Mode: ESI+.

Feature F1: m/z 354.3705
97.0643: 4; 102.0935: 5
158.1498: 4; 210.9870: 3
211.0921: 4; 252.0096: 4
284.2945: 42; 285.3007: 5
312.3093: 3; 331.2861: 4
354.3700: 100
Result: Ranked ion formulas (unconfirmed): C23H48NO+ (score 0.36, explains 35%). RT = 524 s

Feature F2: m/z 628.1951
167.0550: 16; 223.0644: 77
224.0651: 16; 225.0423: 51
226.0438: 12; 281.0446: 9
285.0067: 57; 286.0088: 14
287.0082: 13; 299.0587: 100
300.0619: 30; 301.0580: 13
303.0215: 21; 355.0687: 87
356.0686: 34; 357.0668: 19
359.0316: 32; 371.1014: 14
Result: Reads as siloxane background ion. RT = 494 s

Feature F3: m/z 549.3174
109.1004: 1; 123.1199: 1
165.1656: 1 <C12H21+>; 179.0381: 1
181.0982: 1; 193.1231: 1 <C12H17O2+>
253.1396: 1 <C12H22NaO4+>; 285.0785: 1 <C16H13O5+>
287.1556: 1; 315.1535: 5
316.1439: 1; 345.1646: 1
401.2280: 14; 402.2339: 2
411.9692: 1; 462.3854: 1
493.9985: 1; 549.3168: 100 <C32H46NaO6+ (precursor)>
Result: Ion formula probably C32H46NaO6+. This ion alone may not settle the call. RT = 493 s

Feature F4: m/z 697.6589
120.9694: 8; 164.0100: 23
360.3221: 100 <C22H43NNaO+>; 361.3224: 19
509.4573: 9; 510.4557: 5
537.4854: 12; 538.4934: 4 <C35H65NNaO+>
559.4691: 7
Result: Ion formula probably C44H86N2NaO2+. This ion alone may not settle the call. RT = 506 s

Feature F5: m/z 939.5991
219.1714: 2 <C13H24NaO+>; 415.1733: 3
416.1846: 1; 471.2375: 4
472.2380: 3; 473.2486: 1
527.2964: 4 <C29H44NaO7+>; 528.2996: 3
529.2933: 2; 581.2324: 1 <C30H38NaO10+>
582.2402: 2; 620.2907: 1
638.3030: 1; 661.4204: 1 <C43H58NaO4+>
675.3506: 2; 676.3524: 1
937.5755: 2; 939.5982: 100 <C56H84NaO10+ (precursor)>
Result: Ion formula probably C56H84NaO10+. RT = 523 s.
Structure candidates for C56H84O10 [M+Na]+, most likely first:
CC(C)(C)c1cc(CCC(=O)OCC(CO)(COC(=O)CCc2cc(C(C)(C)C)c(O)c(C(C)(C)C)c2)COC(=O)CCc2cc(C(C)(C)C)c(O)c(C(C)(C)C)c2)cc(C(C)(C)C)c1O (38%)
not listed (62%)

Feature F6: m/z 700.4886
120.9697: 6 <C2H2O4P+>; 164.0092: 14 <C2H8NNaO4P+>
195.0031: 100 <C3H9NaO6P+>; 509.4545: 23
510.4568: 7; 537.4851: 7
559.4670: 5
Result: Tentatively the lipid PE 31:0 (C36H72NO8P, [M+Na]+). This ion alone may not settle the call. RT = 516 s

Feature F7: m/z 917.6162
219.1712: 8; 259.1675: 27
415.1734: 100; 416.1779: 28
471.2365: 86; 472.2393: 23
527.2997: 83 <C31H43O7+>; 528.3030: 25
563.2267: 20 <C32H35O9+>; 564.2310: 7
581.2377: 24 <C32H37O10+>; 582.2419: 10
583.3625: 7 <C35H51O7+>; 619.2894: 15 <C36H43O9+>
620.2916: 5; 637.3010: 11 <C36H45O10+>
675.3544: 14 <C40H51O9+>; 731.4183: 11 <C44H59O9+>
Result: [M+H]+ of C56H84O10; best candidate, uncertain: CC(C)(C)c1cc(CCC(=O)OCC(CO)(COC(=O)CCc2cc(C(C)(C)C)c(O)c(C(C)(C)C)c2)COC(=O)CCc2cc(C(C)(C)C)c(O)c(C(C)(C)C)c2)cc(C(C)(C)C)c1O. This scan alone may not settle the call. RT = 523 s.
Structure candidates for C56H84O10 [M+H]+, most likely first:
CC(C)(C)c1cc(CCC(=O)OCC(CO)(COC(=O)CCc2cc(C(C)(C)C)c(O)c(C(C)(C)C)c2)COC(=O)CCc2cc(C(C)(C)C)c(O)c(C(C)(C)C)c2)cc(C(C)(C)C)c1O (68%)
not listed (32%)

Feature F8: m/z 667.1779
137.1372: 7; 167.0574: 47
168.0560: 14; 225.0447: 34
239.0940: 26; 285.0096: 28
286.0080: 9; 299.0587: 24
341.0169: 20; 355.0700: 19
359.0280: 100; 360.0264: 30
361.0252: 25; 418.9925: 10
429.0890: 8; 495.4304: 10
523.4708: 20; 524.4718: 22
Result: Reads as siloxane background ion. RT = 519 s

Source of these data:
Organism: Bacillus subtilis
Acquired on: maXis
Study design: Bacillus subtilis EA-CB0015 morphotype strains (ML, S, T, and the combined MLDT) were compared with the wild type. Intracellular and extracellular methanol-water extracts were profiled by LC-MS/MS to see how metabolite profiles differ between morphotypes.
Genotype: morphotype S
Strain: EA-CB0015
Project: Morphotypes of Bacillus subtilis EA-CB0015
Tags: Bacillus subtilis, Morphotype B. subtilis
